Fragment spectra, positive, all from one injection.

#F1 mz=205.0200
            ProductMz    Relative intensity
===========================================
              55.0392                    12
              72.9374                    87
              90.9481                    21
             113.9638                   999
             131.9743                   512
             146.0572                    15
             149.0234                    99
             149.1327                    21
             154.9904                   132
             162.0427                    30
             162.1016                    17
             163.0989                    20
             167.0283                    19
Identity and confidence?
Reads as inorganic or metal-containing ion. (p = 0.80). tR 5.3 min.

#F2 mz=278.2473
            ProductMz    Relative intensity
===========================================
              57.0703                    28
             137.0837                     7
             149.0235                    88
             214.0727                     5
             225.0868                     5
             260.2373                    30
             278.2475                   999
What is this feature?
Tentative composition C18H32NO+. tR 5.2 min.

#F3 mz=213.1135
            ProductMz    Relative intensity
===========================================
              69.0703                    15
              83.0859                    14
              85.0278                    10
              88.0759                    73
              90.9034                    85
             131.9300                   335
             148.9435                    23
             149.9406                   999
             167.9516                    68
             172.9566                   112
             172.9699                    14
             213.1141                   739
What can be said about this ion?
Reads as inorganic or metal-containing ion. (p = 0.80). tR 5.4 min.

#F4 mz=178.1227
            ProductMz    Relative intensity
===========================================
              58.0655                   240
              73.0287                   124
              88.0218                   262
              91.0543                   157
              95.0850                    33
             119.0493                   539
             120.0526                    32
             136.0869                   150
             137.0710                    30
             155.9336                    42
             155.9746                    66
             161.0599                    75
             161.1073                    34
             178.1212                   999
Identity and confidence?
Losses from the precursor: C3H9N to 119.0493. Low-mass fragments fit 136.0869 C7H10N3+, 95.0850 C7H11+, 91.0543 C7H7+, 58.0655 C3H8N+. Possible markers: 91.0543 (benzyl or tropylium). tR 5.3 min.

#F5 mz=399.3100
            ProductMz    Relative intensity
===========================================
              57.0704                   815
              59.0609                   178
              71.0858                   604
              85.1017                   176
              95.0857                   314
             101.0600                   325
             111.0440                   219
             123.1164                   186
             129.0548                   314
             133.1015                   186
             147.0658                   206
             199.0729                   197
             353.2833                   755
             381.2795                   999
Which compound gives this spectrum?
Low-mass fragments fit 133.1015 C10H13+, 123.1164 C9H15+, 95.0857 C7H11+, 85.1017 C6H13+, 71.0858 C5H11+, 59.0609 C2H7N2+, 57.0704 C4H9+. Formula candidates: C24H39N4O+, score 0.34. tR 5.2 min.

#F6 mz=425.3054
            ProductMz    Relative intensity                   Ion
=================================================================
              59.0609                    68
              65.0305                    50
              81.0697                    86               C6H9+
              95.0860                   124              C7H11+
             109.1009                    68              C8H13+
             121.1015                    76              C9H13+
             185.0949                    60
             187.1489                    85             C14H19+
             300.0109                    55
             335.1272                    64
             379.2998                   117 C27H39O+ (CH2O2 lost)
             407.2945                   275 C28H39O2+ (H2O lost)
             425.3077                   999           precursor
Best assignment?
Tentative composition C28H41O3+. (p = 0.87). tR 5.2 min.

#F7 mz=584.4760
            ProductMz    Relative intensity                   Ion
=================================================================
              53.9473                    30
              57.0705                    33
              73.0287                    61             C3H5O2+
              87.0444                    38
              89.0598                   999             C4H9O2+
             101.0712                    41
             125.1400                    39
             133.0860                   569            C6H13O3+
             177.1123                   215            C8H17O4+
             202.1060                    46
             267.7682                    38
             371.2283                   212           C16H35O9+
             514.4739                    44
             526.0645                    42
Best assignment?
Tentatively CCCCCCCCCCCCCCOCCOCCOCCOCCOCCOCCOCCOCCO or a related isomer (C30H62O9, [M+NH4]+). (p = 0.59). tR 5.3 min.
Possible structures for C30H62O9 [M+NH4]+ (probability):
- CCCCCCCCCCCCCCOCCOCCOCCOCCOCCOCCOCCOCCO, p=0.59
- other, p=0.41

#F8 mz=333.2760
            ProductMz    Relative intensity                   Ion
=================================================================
              57.0704                    44               C4H9+
              58.0656                    42
              71.0860                    22              C5H11+
              73.0286                    14             C3H5O2+
              85.1012                    13              C6H13+
              89.0596                   121
              91.0542                   121               C7H7+
             109.1013                    18              C8H13+
             123.1168                    14              C9H15+
             151.0962                    45
             240.2685                    57
             241.2723                    12
             291.2313                    12 C17H32NaO2+ (C3H6 lost)
             333.2758                   999           precursor
Identity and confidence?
Likely formula C20H38O2 ([M+Na]+, ion C20H38NaO2+). This ion alone may not settle the call. (p = 0.77). tR 5.2 min.

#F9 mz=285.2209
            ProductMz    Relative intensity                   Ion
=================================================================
              57.0704                   189               C4H9+
              60.0812                   295
              69.0702                    86               C5H9+
              81.0703                    97               C6H9+
              95.0854                   180              C7H11+
             123.1171                    75              C9H15+
             125.0963                   190             C8H13O+
             133.1015                    86             C10H13+
             145.1013                   262             C11H13+
             187.1481                   194 C14H19+ (C6H10O lost)
             243.1749                   252 C17H23O+ (C3H6 lost)
             267.2101                    95  C20H27+ (H2O lost)
             270.1278                   163
             285.2200                   999           precursor
Annotation?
Tentative composition C20H29O+. (p = 0.85). tR 5.2 min.
Possible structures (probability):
- 3,4-didehydro retinol, CC(C=CC1=C(C)C=CCC1(C)C)=CC=CC(C)=CCO as [M+H]+, p=0.09
- Mibolerone, CC1CC2=CC(=O)CCC2C2CCC3(C)C(CCC3(C)O)C12 as [M+H-H2O]+, p=0.07
- Cingestol, C#CC1(O)CCC2C3CC=C4CCCCC4C3CCC21C as [M+H]+, p=0.05
- CC(C)c1ccc2c(c1)CCC1C2(C)CCC(O)C12CC2 as [M+H]+, p=0.03
- other, p=0.76

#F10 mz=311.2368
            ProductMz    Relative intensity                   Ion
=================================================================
              57.0704                   256               C4H9+
              69.0703                   269               C5H9+
              81.0702                   284               C6H9+
              83.0857                   253              C6H11+
              95.0858                   434              C7H11+
             109.1013                   328              C8H13+
             131.0857                   391             C10H11+
             156.0774                   282
             251.1431                   285
             254.1302                   370
             255.1375                   348
             270.3157                   811
             293.2264                   327  C22H29+ (H2O lost)
             311.2367                   999           precursor
What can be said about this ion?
Tentative composition C22H31O+. (p = 0.57). tR 5.3 min.

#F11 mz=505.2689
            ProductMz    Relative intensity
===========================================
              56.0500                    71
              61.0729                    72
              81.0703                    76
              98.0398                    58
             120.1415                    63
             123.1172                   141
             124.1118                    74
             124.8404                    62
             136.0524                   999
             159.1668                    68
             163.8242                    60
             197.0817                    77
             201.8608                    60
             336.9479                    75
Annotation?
Low-mass fragments fit 124.1118 C8H14N+, 123.1172 C9H15+, 81.0703 C6H9+, 56.0500 C3H6N+. tR 5.3 min.

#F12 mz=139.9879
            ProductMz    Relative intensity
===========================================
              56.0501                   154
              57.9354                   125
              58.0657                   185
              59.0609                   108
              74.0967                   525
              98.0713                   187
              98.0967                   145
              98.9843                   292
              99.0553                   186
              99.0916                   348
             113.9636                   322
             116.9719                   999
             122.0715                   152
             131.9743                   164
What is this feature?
Reads as nickel adduct ion (NiC4H6N2+). (p = 0.60). tR 5.3 min.

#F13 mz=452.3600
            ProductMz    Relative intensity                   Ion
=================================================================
              57.0704                   240               C4H9+
              71.0859                   245              C5H11+
              73.0287                   522             C3H5O2+
              85.1014                   195              C6H13+
              89.0597                   999             C4H9O2+
             101.0713                    50
             133.0862                   517            C6H13O3+
             239.1495                   331           C10H23O6+
             304.0375                    51
             311.1757                    52
             389.2845                    68
             407.3384                   181 C22H47O6+ (CH3NO lost)
             417.2795                    63
             435.2886                    64
Which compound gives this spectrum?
Likely formula C23H46O7 ([M+NH4]+, ion C23H50NO7+). (p = 0.85). tR 5.3 min.
Possible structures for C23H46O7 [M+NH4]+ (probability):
- CCCCCCCCCCCCOCCOCCOCCOCCOCCOC=O (in silico), p=0.09
- C=CCCCCCCCCCOCCOCCOCCOCCOCCOCCO, p=0.07
- other, p=0.84

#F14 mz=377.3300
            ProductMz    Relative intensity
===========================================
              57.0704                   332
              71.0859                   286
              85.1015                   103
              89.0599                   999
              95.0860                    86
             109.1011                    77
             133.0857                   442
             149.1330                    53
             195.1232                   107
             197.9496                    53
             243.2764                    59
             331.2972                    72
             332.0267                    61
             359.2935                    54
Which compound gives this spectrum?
Low-mass fragments fit 149.1330 C11H17+, 109.1011 C8H13+, 95.0860 C7H11+, 89.0599 C4H9O2+, 85.1015 C6H13+, 71.0859 C5H11+, 57.0704 C4H9+. Possible markers: 89.0599 (polyethylene glycol unit). tR 5.2 min.

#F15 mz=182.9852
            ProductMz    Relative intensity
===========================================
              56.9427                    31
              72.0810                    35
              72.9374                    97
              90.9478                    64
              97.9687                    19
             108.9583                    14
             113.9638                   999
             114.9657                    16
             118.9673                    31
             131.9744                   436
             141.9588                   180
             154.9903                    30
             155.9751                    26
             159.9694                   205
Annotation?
Reads as inorganic or metal-containing ion. (p = 0.80). tR 5.2 min.

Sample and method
Source given for the study: environmental samples
Acquired on: Q Exactive
Preparation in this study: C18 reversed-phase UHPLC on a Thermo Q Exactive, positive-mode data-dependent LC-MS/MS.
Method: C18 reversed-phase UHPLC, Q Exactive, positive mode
Title: EMP 500 Metabolomics
